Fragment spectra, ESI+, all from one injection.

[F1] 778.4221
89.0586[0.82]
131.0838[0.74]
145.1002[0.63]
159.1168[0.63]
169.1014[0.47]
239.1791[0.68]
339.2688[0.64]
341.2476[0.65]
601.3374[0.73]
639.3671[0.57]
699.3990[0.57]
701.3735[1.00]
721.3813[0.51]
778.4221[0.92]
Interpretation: Ion formula probably C37H64NO16+. Estimated probability 0.62. RT = 368 s.
Peaks: 778.4221 C37H64NO16+ precursor | 701.3735 C35H57O14+ loss of C2H7NO2 | 601.3374 C34H49O9+ | 341.2476 C23H33O2+ | 339.2688 C24H35O+ | 239.1791 C18H23+ | 169.1014 C13H13+ | 159.1168 C12H15+ | 145.1002 C11H13+ | 89.0586 C4H9O2+

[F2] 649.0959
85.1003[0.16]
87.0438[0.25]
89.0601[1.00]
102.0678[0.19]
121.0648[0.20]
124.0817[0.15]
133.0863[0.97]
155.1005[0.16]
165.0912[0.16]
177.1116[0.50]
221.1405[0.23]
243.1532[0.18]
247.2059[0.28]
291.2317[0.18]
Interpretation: By mass alone: 121.0648 C8H9O+, 89.0601 C4H9O2+, 87.0438 C4H7O2+, 85.1003 C6H13+. RT = 373 s

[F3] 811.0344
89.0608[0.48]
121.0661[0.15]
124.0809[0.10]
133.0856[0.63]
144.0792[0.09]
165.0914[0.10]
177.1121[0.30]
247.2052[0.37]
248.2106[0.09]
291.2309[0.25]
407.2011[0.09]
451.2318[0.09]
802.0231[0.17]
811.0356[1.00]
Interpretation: By mass alone: 165.0914 C10H13O2+. RT = 374 s

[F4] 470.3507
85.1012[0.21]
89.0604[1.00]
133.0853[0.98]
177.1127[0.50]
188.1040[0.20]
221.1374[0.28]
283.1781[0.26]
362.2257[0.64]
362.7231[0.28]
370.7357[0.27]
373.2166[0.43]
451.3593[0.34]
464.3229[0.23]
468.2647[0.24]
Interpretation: By mass alone: 89.0604 C4H9O2+, 85.1012 C6H13+. RT = 400 s

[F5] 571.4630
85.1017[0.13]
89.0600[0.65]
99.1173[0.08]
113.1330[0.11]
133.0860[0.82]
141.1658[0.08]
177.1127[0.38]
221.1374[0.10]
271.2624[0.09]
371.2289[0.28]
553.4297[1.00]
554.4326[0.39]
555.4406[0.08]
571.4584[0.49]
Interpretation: By mass alone: 113.1330 C8H17+, 99.1173 C7H15+, 89.0600 C4H9O2+, 85.1017 C6H13+. RT = 402 s

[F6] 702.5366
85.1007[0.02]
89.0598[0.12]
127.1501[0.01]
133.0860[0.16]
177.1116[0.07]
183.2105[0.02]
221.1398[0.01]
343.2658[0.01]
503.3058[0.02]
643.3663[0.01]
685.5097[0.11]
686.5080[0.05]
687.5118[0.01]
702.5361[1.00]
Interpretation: Tentatively CCCCCCCCCCCCCOCCOCCOCCOCCOCCOCCOCCOCCOCCOCCOCCO or a related isomer (C35H72O12, [M+NH4]+). Class: Organooxygen compounds. Estimated probability 0.52. RT = 403 s.
Peaks: 702.5361 C35H76NO12+ precursor | 685.5097 C35H73O12+ loss of NH3 | 503.3058 C22H47O12+ | 183.2105 C13H27+ | 89.0598 C4H9O2+ | 85.1007 C6H13+
Structure candidates for C35H72O12 [M+NH4]+, most likely first: CCCCCCCCCCCCCOCCOCCOCCOCCOCCOCCOCCOCCOCCOCCOCCO: 0.41 | CC(C)CCCCCCCCCCOCCOCCOCCOCCOCCOCCOCCOCCOCCOCCOCCO: 0.07 | none of these: 0.52

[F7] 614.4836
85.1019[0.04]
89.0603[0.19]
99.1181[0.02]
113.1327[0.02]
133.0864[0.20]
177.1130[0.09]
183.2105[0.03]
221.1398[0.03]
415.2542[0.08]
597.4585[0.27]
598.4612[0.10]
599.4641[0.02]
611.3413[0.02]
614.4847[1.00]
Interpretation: Tentatively CCCCCCCCCCCCCOCCOCCOCCOCCOCCOCCOCCOCCOCCO or a related isomer (C31H64O10, [M+NH4]+). Estimated probability 0.51. RT = 405 s.
Peaks: 614.4847 C31H68NO10+ precursor | 597.4585 C31H65O10+ loss of NH3 | 415.2542 C18H39O10+ | 183.2105 C13H27+ | 113.1327 C8H17+ | 89.0603 C4H9O2+ | 85.1019 C6H13+
Structure candidates for C31H64O10 [M+NH4]+, most likely first: CCCCCCCCCCCCCOCCOCCOCCOCCOCCOCCOCCOCCOCCO: 0.37 | CC(C)CCCCCCCCCCOCCOCCOCCOCCOCCOCCOCCOCCOCCO: 0.06 | CCCCCCCCCCC(C)COCCOCCOCCOCCOCCOCCOCCOCCOCCO: 0.04 | none of these: 0.53

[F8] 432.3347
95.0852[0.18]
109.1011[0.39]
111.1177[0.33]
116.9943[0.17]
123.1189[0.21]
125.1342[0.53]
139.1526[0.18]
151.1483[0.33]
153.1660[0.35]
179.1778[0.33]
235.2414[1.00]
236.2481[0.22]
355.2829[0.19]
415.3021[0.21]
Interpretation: By mass alone: 151.1483 C11H19+, 109.1011 C8H13+, 95.0852 C7H11+. RT = 437 s

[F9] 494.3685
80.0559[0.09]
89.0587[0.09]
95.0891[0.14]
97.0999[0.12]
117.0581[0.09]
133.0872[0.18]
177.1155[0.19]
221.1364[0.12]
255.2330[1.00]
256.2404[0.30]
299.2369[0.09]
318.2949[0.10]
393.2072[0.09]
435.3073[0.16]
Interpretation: By mass alone: 89.0587 C4H9O2+. RT = 451 s

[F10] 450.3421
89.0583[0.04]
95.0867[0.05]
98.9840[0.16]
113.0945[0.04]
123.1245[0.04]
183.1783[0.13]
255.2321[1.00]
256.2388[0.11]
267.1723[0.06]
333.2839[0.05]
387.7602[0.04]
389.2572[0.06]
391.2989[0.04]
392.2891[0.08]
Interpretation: Formula candidates: C23H48NO7+ (score 0.10, explains 28%). RT = 452 s

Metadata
Source: Homo sapiens
Acquired on: maXis impact HD
Preparation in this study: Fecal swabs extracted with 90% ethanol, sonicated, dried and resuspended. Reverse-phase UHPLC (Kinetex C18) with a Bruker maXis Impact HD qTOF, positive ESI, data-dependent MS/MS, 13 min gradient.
Extract: 90% ethanol-water
Material: stool (fecal swab)
Method: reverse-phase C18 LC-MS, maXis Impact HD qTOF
Data set: American Gut Phase 1 - Metabolomics
Tags: human, stool, fecal, metabolome
Accession: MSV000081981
